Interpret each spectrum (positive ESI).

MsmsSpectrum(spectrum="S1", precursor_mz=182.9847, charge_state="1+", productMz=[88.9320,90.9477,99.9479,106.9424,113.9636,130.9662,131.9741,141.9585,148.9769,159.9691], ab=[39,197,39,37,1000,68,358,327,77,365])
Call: Likely inorganic or metal-containing ion. (p = 0.80). tR 4.3 min.

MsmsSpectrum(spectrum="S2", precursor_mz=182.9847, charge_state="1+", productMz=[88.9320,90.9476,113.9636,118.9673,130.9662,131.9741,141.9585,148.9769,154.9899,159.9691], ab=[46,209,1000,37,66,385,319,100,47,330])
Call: Likely inorganic or metal-containing ion. (p = 0.80). tR 5.0 min.

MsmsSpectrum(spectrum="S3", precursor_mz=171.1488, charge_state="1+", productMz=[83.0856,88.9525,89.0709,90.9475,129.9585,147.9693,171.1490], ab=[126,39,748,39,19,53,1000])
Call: Ion C9H19N2O+, likely [M+H]+ of C9H18N2O; structure open. A better scan would help confirm this. (p = 0.78). tR 4.9 min.
Assigned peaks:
- 83.0856 C6H11+
- 89.0709 C3H9N2O+
- 171.1490 C9H19N2O+ (precursor)

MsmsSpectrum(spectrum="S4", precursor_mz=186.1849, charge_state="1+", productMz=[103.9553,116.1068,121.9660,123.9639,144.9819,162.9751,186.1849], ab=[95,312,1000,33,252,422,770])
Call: Best ion formula, uncertain: C11H24NO+. Some main peaks are unassigned, so the spectrum may be mixed. tR 5.1 min.

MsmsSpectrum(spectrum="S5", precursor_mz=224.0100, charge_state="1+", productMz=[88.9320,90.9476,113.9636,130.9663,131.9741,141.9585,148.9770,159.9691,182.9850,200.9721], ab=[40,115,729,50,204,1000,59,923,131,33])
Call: Likely inorganic or metal-containing ion. (p = 0.80). tR 5.0 min.

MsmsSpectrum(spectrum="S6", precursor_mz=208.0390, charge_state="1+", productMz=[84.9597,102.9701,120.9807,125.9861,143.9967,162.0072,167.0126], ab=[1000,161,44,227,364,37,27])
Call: Reads as calcium adduct ion (CaC7H10N3O2+). (p = 0.80). tR 4.5 min.

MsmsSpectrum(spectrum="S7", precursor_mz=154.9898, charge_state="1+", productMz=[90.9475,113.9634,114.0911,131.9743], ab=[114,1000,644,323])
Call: Reads as iron adduct ion (FeC4H7N2O+). A better scan would help confirm this. (p = 0.94). tR 5.1 min.

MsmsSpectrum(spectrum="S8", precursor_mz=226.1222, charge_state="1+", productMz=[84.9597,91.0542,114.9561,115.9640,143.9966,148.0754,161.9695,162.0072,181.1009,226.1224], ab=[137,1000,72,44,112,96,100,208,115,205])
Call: Best ion formula, uncertain: C15H16NO+. (p = 0.82). tR 4.4 min.
Assigned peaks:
- 91.0542 C7H7+
- 148.0754 C9H10NO+
- 181.1009 C14H13+
- 226.1224 C15H16NO+ (precursor)

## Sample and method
MS platform: Q Exactive
Study design: Non-targeted metabolomics of extracts from cultures of grapevine trunk disease fungi, aimed at detecting siderophores. Runs include culture extracts, blanks and pooled QC samples.
Run type: pooled QC
Study: Fungal Siderophores
Keywords: Wine, Fungus, Siderophore
